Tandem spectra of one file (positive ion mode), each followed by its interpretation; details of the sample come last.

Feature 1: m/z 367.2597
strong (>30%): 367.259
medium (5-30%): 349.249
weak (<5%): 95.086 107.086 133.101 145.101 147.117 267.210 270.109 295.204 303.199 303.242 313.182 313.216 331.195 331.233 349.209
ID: Tentatively CCCCCCC1CCC2(NC(=O)NC2=O)C1CCCCCCC(=O)O (C20H34N2O4, [M+H]+). Eluted at 238 s.
Candidates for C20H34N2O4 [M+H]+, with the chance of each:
CCCCCCC1CCC2(NC(=O)NC2=O)C1CCCCCCC(=O)O 0.51
not listed 0.49
Peak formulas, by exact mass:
367.259 precursor
349.249 C20H33N2O3+ loss of H2O
145.101 C11H13+
107.086 C8H11+
95.086 C7H11+

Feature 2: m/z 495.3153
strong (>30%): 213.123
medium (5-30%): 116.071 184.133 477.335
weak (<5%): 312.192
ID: Tentative composition C25H43N4O6+. Eluted at 250 s.
Peak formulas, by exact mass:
312.192 C15H26N3O4+ loss of C10H17NO2
213.123 C10H17N2O3+
184.133 C10H18NO2+
116.071 C5H10NO2+

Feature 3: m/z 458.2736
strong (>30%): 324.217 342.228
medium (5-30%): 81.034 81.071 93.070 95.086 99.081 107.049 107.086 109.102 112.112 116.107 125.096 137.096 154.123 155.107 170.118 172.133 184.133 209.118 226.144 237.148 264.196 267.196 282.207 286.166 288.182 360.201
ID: Tentative composition C23H40NO8+. Eluted at 297 s.
Peak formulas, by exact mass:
342.228 C18H32NO5+ loss of C5H8O3
324.217 C18H30NO4+ loss of C5H10O4
288.182 C14H26NO5+ loss of C9H14O3
286.166 C14H24NO5+ loss of C9H16O3
282.207 C16H28NO3+ loss of C7H12O5
267.196 C16H27O3+ loss of C7H13NO5
264.196 C16H26NO2+ loss of C7H14O6
237.148 C14H21O3+
226.144 C12H20NO3+
209.118 C12H17O3+
184.133 C10H18NO2+
172.133 C9H18NO2+
170.118 C9H16NO2+
155.107 C9H15O2+
154.123 C9H16NO+
137.096 C9H13O+
125.096 C8H13O+
116.107 C6H14NO+
112.112 C7H14N+
109.102 C8H13+
107.086 C8H11+
107.049 C7H7O+
99.081 C6H11O+
95.086 C7H11+
93.070 C7H9+
81.071 C6H9+
81.034 C5H5O+

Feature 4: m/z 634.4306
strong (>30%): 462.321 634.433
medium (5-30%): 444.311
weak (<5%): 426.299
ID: Formula candidates: C36H60NO8+ (92% of fragment height). Under C36H60NO8+: main product ions: 462.321 C27H44NO5+, 444.311 C27H42NO4+. Eluted at 299 s.

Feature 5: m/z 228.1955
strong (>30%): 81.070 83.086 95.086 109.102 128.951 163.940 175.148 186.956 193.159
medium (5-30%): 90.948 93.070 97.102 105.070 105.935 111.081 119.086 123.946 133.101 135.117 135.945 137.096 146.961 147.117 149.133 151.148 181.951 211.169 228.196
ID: Composition C13H26NO2+; not identified further. Likely class: Fatty Acyls. Eluted at 300 s.
Peak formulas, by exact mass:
228.196 precursor
211.169 C13H23O2+ loss of NH3
193.159 C13H21O+ loss of H2O + NH3
175.148 C13H19+ loss of 2 H2O + NH3
151.148 C11H19+ loss of C2H7NO2
149.133 C11H17+ loss of C2H9NO2
119.086 C9H11+ loss of C4H15NO2
111.081 C7H11O+ loss of C6H15NO
109.102 C8H13+ loss of C5H13NO2
105.070 C8H9+ loss of C5H17NO2
97.102 C7H13+ loss of C6H13NO2
95.086 C7H11+ loss of C6H15NO2
93.070 C7H9+ loss of C6H17NO2
83.086 C6H11+ loss of C7H15NO2
81.070 C6H9+ loss of C7H17NO2

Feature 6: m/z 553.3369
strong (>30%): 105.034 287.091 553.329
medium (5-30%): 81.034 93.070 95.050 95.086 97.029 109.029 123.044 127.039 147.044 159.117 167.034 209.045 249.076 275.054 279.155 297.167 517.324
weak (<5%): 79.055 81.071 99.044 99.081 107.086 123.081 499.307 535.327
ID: Tentative composition C30H49O9+. A better scan would help confirm this. Eluted at 302 s.
Peak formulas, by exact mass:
535.327 C30H47O8+ loss of H2O
499.307 C30H43O6+ loss of 3 H2O
287.091 C16H15O5+
249.076 C13H13O5+
209.045 C10H9O5+
167.034 C8H7O4+
159.117 C12H15+
147.044 C9H7O2+
127.039 C6H7O3+
123.081 C8H11O+
123.044 C7H7O2+
109.029 C6H5O2+
107.086 C8H11+
105.034 C7H5O+
99.081 C6H11O+
99.044 C5H7O2+
97.029 C5H5O2+
95.086 C7H11+
95.050 C6H7O+
93.070 C7H9+
81.071 C6H9+
81.034 C5H5O+
79.055 C6H7+

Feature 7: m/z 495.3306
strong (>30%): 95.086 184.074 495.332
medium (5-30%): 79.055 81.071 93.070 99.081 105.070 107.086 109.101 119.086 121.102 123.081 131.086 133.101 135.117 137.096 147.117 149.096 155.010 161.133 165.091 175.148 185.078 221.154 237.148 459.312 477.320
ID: Formula candidates: C28H47O7+ (81% of fragment height). Under C28H47O7+: peaks explained: 459.312 C28H43O5+, 237.148 C14H21O3+, 221.154 C14H21O2+, 175.148 C13H19+, 165.091 C10H13O2+, 161.133 C12H17+, 149.096 C10H13O+, 137.096 C9H13O+, 131.086 C10H11+, 123.081 C8H11O+, 119.086 C9H11+, 109.101 C8H13+, 107.086 C8H11+, 105.070 C8H9+, 99.081 C6H11O+, 95.086 C7H11+, 93.070 C7H9+, 81.071 C6H9+, 79.055 C6H7+. Eluted at 338 s.

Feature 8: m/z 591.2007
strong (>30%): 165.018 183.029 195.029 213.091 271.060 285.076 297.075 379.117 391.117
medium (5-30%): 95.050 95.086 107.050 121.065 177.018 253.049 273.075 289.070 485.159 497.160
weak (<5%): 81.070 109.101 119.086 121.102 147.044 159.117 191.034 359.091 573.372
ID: Likely formula C36H30O8 ([M+H]+, ion C36H31O8+). Likely class: Diarylheptanoids. Eluted at 361 s.
Peak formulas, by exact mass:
497.160 C30H25O7+ loss of C6H6O
391.117 C23H19O6+
379.117 C22H19O6+
359.091 C22H15O5+
289.070 C15H13O6+
285.076 C16H13O5+
253.049 C15H9O4+
213.091 C14H13O2+
195.029 C9H7O5+
191.034 C10H7O4+
183.029 C8H7O5+
177.018 C9H5O4+
165.018 C8H5O4+
159.117 C12H15+
147.044 C9H7O2+
121.065 C8H9O+
119.086 C9H11+
109.101 C8H13+
107.050 C7H7O+
95.086 C7H11+
95.050 C6H7O+
81.070 C6H9+

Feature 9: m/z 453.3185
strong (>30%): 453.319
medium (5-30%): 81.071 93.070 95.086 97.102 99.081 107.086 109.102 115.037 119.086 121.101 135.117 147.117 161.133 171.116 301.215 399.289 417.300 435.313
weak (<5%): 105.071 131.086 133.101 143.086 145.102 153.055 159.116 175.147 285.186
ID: Tentative composition C24H46NaO6+. This spectrum alone may not be enough to confirm it. Eluted at 377 s.
Peak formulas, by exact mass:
453.319 precursor
175.147 C13H19+
161.133 C12H17+
153.055 C8H9O3+
145.102 C11H13+
143.086 C11H11+
131.086 C10H11+
119.086 C9H11+
115.037 C3H8NaO3+
109.102 C8H13+
107.086 C8H11+
105.071 C8H9+
99.081 C6H11O+
97.102 C7H13+
95.086 C7H11+
93.070 C7H9+
81.071 C6H9+

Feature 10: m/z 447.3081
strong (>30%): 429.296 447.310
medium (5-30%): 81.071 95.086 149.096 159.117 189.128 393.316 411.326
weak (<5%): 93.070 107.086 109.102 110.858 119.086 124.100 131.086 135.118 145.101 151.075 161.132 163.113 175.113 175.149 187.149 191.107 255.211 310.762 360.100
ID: Low-mass fragments fit 163.113 C11H15O+, 159.117 C12H15+, 145.101 C11H13+, 131.086 C10H11+, 119.086 C9H11+, 109.102 C8H13+, 107.086 C8H11+, 95.086 C7H11+, 93.070 C7H9+. Eluted at 384 s.

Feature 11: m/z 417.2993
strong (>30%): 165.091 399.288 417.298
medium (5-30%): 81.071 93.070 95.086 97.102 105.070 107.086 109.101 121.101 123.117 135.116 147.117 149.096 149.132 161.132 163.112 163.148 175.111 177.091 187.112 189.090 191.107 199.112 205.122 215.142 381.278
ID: Low-mass fragments fit 163.148 C12H19+, 163.112 C11H15O+, 161.132 C12H17+, 149.096 C10H13O+, 123.117 C9H15+, 109.101 C8H13+, 107.086 C8H11+, 105.070 C8H9+, 97.102 C7H13+, 95.086 C7H11+, 93.070 C7H9+. Eluted at 405 s.

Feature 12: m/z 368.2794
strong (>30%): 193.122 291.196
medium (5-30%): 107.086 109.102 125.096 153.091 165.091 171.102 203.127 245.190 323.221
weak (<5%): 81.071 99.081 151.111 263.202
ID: Likely formula C21H34O4 ([M+NH4]+, ion C21H38NO4+). Eluted at 413 s.
Peak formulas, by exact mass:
291.196 C18H27O3+ loss of C3H11NO
263.202 C17H27O2+ loss of C4H11NO2
203.127 C10H19O4+ loss of C11H19N
193.122 C12H17O2+ loss of C9H21NO2
171.102 C9H15O3+ loss of C12H23NO
165.091 C10H13O2+
153.091 C9H13O2+
151.111 C10H15O+
125.096 C8H13O+
109.102 C8H13+
107.086 C8H11+
99.081 C6H11O+
81.071 C6H9+

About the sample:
Organism: Mus musculus
Mass spectrometer: Q Exactive
Preparation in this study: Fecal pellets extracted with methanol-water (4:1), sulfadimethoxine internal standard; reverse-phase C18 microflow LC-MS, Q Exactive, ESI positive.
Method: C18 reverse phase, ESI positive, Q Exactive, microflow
Extract: methanol-water (4:1)
Treatment: iron-supplemented diet (0.6% Fe)
Health: healthy
Material: feces
Time: day 33
Dataset: 09182020 Mouse diet study microflow
Tags: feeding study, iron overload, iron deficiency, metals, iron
